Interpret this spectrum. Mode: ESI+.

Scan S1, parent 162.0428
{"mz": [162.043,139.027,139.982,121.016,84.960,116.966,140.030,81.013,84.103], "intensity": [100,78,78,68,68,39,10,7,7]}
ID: Best ion formula, uncertain: C6H9KN3+. Another ion of the same compound would help confirm this. RT = 220 s

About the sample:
Instrument: Q Exactive
Method: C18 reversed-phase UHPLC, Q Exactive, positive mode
Run type: blank
Project: EMP 500 Metabolomics
Keywords: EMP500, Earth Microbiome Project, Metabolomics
